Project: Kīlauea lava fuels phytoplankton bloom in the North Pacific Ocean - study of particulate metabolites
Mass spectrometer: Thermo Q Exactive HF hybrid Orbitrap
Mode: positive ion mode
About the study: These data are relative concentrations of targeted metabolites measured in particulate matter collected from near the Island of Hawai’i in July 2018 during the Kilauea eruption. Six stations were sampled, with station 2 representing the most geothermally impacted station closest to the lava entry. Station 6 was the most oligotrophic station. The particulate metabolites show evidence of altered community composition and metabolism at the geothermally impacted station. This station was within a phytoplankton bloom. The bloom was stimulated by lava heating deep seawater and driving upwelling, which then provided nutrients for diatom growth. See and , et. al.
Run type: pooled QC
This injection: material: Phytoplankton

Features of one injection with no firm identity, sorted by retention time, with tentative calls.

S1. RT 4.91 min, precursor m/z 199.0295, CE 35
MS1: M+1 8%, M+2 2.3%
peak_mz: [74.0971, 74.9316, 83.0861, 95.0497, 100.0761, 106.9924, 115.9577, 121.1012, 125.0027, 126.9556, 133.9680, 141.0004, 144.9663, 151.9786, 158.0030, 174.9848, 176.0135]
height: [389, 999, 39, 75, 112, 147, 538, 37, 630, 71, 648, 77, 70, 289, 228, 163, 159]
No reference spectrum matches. No confident formula.

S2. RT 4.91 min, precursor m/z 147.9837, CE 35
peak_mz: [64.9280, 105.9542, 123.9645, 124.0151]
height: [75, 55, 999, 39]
Reads as inorganic or metal-containing ion. Confidence 0.80. The spectrum may be mixed.

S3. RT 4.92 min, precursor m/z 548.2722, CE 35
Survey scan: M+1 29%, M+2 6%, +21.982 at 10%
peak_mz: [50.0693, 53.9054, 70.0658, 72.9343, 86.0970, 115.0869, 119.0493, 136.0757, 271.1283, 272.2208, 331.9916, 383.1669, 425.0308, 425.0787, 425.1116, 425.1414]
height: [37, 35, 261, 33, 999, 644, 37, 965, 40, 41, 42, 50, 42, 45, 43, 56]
Best ion formula, uncertain: C26H38N5O8+. This scan alone may not settle the call. Confidence 0.79.
Fragment ions: 70.0658 C4H8N+; 86.0970 C5H12N+; 115.0869 C5H11N2O+; 136.0757 C8H10NO+

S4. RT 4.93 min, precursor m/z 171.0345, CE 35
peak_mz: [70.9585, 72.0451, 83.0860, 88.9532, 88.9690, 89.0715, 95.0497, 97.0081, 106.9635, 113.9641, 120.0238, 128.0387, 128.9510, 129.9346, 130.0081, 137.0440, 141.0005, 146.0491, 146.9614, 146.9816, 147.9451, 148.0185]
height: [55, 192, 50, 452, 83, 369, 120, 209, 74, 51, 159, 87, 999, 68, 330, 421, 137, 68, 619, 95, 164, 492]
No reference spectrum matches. No confident formula. The spectrum may be mixed.

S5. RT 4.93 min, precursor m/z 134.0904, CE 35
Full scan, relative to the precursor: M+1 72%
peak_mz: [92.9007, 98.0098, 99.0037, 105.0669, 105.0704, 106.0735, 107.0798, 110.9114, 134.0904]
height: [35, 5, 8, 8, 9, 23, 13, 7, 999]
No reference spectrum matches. No confident formula. Neutral losses: HCN to 107.0798.

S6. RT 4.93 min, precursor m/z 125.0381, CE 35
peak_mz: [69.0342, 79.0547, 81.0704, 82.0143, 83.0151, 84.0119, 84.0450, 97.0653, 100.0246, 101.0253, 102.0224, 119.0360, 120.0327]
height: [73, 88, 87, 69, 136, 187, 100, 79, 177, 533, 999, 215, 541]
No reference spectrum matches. No confident formula. The spectrum may be mixed.

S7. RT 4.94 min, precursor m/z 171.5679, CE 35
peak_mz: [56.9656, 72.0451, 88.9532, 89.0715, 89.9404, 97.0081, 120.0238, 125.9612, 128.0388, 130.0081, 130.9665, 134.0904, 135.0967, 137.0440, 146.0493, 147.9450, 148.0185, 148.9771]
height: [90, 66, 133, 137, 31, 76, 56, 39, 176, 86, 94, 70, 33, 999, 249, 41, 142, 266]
Reads as multiply charged ion. Another ion of the same compound would help confirm this. Confidence 0.90. The spectrum may be mixed.

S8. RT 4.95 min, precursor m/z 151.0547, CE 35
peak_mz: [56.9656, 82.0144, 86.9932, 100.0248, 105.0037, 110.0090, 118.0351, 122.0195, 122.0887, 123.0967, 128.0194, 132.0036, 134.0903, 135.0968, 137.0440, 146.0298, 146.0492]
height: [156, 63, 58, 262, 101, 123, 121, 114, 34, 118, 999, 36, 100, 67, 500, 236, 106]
Reads as multiply charged ion. Another ion of the same compound would help confirm this. Confidence 0.90. The spectrum may be mixed.
